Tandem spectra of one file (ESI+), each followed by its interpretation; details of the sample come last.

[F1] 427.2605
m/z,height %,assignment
81.071,6,C6H9+
95.086,9,C7H11+
97.102,5,C7H13+
109.101,8,C8H13+
175.087,100,C10H11N2O+
197.190,5,C13H25O+
203.081,6,C11H11N2O2+
367.239,7,C23H31N2O2+ (loss of C2H4O2)
399.265,12,C24H35N2O3+ (loss of CO)
427.260,31,precursor
Interpretation: Likely formula C25H34N2O4 ([M+H]+, ion C25H35N2O4+). A better scan would help confirm this. Retention time: 54.7 min.
Candidates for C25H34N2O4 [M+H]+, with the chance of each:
- 0.29 CCCCCCCCCCCC1=C(O)C(=O)C=C(Nc2ccc(NC(C)=O)cc2)C1=O
- 0.71 other

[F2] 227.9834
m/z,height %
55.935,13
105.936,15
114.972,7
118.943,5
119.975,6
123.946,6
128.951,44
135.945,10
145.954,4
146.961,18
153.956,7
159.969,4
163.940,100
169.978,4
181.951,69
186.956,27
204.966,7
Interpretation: Likely inorganic or metal-containing ion. Retention time: 54.7 min.

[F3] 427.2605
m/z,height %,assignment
95.086,8,C7H11+
109.101,7,C8H13+
175.086,100,C10H11N2O+
179.179,5,C13H23+
395.233,5,C24H31N2O3+ (loss of CH4O)
399.263,10,
427.257,23,precursor
Interpretation: Likely formula C25H34N2O4 ([M+H]+, ion C25H35N2O4+). A better scan would help confirm this. Retention time: 54.8 min.
Candidates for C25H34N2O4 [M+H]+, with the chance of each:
- 0.29 CCCCCCCCCCCC1=C(O)C(=O)C=C(Nc2ccc(NC(C)=O)cc2)C1=O
- 0.71 other

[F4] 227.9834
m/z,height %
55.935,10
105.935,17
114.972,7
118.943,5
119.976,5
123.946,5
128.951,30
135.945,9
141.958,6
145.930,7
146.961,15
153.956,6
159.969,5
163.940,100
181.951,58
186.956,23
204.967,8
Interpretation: Likely inorganic or metal-containing ion. Retention time: 54.8 min.

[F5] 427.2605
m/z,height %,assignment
95.086,4,C7H11+
109.101,5,C8H13+
123.117,7,C9H15+
175.087,100,C10H11N2O+
179.179,4,C13H23+
399.265,11,C24H35N2O3+ (loss of CO)
427.259,24,precursor
Interpretation: Likely formula C25H34N2O4 ([M+H]+, ion C25H35N2O4+). A better scan would help confirm this. Retention time: 54.8 min.
Candidates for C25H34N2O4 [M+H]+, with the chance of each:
- 0.29 CCCCCCCCCCCC1=C(O)C(=O)C=C(Nc2ccc(NC(C)=O)cc2)C1=O
- 0.71 other

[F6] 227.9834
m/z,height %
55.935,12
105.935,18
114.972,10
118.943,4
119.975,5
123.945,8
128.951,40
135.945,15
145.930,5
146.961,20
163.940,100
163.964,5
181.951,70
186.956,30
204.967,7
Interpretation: Likely inorganic or metal-containing ion. Retention time: 54.8 min.

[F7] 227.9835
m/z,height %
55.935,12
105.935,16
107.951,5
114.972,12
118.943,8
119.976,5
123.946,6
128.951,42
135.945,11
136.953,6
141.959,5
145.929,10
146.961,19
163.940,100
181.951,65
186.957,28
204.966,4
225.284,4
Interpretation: Likely inorganic or metal-containing ion. Retention time: 54.8 min.

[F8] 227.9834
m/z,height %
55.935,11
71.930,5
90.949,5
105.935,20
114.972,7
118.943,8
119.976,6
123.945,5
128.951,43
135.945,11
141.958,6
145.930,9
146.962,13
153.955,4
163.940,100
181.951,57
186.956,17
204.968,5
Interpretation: Likely inorganic or metal-containing ion. Retention time: 54.9 min.

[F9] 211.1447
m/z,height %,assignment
65.060,3,
70.066,26,C4H8N+ (loss of C7H11NO2)
81.066,3,
86.097,15,C5H12N+ (loss of C6H7NO2)
89.069,5,
91.883,7,
128.951,6,
166.105,3,
183.149,18,C10H19N2O+ (loss of CO)
211.146,100,precursor
Interpretation: Tentatively Cyclo(proline-leucine), CC(C)CC1NC(=O)C2CCCN2C1=O or a related isomer (C11H18N2O2, [M+H]+). Class: Carboxylic acids and derivatives. Retention time: 54.9 min.
Candidates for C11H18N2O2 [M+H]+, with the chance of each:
- 0.61 Cyclo(proline-leucine), CC(C)CC1NC(=O)C2CCCN2C1=O
- 0.05 CCCCC1NC(=O)C2CCCN2C1=O
- 0.34 other

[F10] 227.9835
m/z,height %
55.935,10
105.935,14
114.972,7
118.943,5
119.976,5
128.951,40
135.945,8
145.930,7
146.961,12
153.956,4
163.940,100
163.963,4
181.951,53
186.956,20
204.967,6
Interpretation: Likely inorganic or metal-containing ion. Retention time: 54.9 min.

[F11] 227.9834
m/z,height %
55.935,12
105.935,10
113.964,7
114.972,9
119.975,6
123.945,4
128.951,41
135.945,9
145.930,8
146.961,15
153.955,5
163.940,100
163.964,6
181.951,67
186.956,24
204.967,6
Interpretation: Likely inorganic or metal-containing ion. Retention time: 54.9 min.

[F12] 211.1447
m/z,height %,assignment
70.066,25,C4H8N+ (loss of C7H11NO2)
86.093,3,
86.097,15,C5H12N+ (loss of C6H7NO2)
91.877,7,
128.951,7,
146.960,4,
154.074,4,C7H10N2O2+•
183.149,15,C10H19N2O+ (loss of CO)
211.145,100,precursor
Interpretation: Tentatively Cyclo(proline-leucine), CC(C)CC1NC(=O)C2CCCN2C1=O or a related isomer (C11H18N2O2, [M+H]+). Class: Carboxylic acids and derivatives. Retention time: 54.9 min.
Candidates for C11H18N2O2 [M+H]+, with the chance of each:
- 0.61 Cyclo(proline-leucine), CC(C)CC1NC(=O)C2CCCN2C1=O
- 0.08 CCCCC1NC(=O)C2CCCN2C1=O
- 0.31 other

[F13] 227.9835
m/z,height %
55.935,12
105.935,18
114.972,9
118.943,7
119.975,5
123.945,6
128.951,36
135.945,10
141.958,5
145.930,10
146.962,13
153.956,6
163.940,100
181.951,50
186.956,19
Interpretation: Likely inorganic or metal-containing ion. Retention time: 54.9 min.

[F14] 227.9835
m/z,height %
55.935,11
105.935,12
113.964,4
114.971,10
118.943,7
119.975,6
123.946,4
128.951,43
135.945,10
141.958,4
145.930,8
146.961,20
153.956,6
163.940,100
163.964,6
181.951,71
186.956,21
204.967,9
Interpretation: Likely inorganic or metal-containing ion. Retention time: 55.0 min.

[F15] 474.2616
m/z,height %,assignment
110.040,6,
309.308,5,
328.150,6,C14H22N3O6+ (loss of C11H14)
357.219,9,
374.711,5,
375.226,22,
393.093,5,
405.799,5,
439.222,32,C25H31N2O5+ (loss of H2O + NH3)
457.235,100,C25H33N2O6+ (loss of NH3)
Interpretation: Ion formula probably C25H36N3O6+. Retention time: 55.0 min.

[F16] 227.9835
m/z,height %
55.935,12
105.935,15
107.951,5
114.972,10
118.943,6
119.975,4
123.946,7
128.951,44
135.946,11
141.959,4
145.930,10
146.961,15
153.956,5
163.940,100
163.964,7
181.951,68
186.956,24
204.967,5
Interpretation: Likely inorganic or metal-containing ion. Retention time: 55.0 min.

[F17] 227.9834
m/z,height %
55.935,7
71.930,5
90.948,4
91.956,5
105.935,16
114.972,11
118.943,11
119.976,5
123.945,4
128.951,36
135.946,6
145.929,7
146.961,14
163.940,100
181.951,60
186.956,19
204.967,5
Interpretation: Likely inorganic or metal-containing ion. Retention time: 55.0 min.

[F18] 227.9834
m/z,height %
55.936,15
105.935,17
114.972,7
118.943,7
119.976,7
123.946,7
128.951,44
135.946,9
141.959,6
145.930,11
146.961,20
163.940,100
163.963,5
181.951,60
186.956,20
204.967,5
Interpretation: Likely inorganic or metal-containing ion. Retention time: 55.0 min.

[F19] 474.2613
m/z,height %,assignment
87.956,4,
99.127,5,
357.217,9,C21H29N2O3+ (loss of C4H7NO3)
375.226,16,
439.222,32,C25H31N2O5+ (loss of H2O + NH3)
457.234,100,C25H33N2O6+ (loss of NH3)
Interpretation: Ion formula probably C25H36N3O6+. Retention time: 55.1 min.

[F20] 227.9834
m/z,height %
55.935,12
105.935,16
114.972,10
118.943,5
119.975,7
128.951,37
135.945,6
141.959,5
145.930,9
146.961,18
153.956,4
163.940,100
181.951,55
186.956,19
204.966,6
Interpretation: Likely inorganic or metal-containing ion. Retention time: 55.1 min.

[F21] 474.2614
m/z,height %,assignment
237.822,7,
295.781,6,
314.181,8,
375.226,19,
439.224,32,C25H31N2O5+ (loss of H2O + NH3)
457.233,100,C25H33N2O6+ (loss of NH3)
458.071,6,
Interpretation: Ion formula probably C25H36N3O6+. Retention time: 55.1 min.

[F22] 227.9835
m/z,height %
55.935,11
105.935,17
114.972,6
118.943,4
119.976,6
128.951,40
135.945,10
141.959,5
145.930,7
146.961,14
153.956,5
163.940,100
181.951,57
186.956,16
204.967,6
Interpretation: Likely inorganic or metal-containing ion. Retention time: 55.1 min.

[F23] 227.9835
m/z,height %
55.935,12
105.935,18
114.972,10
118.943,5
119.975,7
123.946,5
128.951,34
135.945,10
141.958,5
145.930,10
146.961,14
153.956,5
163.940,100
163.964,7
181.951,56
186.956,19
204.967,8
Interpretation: Likely inorganic or metal-containing ion. Retention time: 55.1 min.

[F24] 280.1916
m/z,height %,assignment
128.034,8,C5H6NO3+ (loss of C11H20)
164.107,10,C10H14NO+ (loss of C6H12O2)
234.185,100,C15H24NO+ (loss of CH2O2)
262.179,21,
280.191,27,precursor
Interpretation: Likely formula C16H25NO3 ([M+H]+, ion C16H26NO3+). Retention time: 55.1 min.

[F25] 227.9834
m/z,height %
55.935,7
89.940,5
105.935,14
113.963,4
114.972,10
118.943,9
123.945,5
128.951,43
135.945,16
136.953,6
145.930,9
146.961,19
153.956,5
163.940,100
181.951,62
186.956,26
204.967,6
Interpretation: Likely inorganic or metal-containing ion. Retention time: 55.1 min.

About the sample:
Sample origin: Streptomyces coelicolor
Instrument: Diones UltiMate 3000
Preparation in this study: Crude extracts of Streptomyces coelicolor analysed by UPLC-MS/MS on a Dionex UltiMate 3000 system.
Data set: Streptomyces data August 2019
Repository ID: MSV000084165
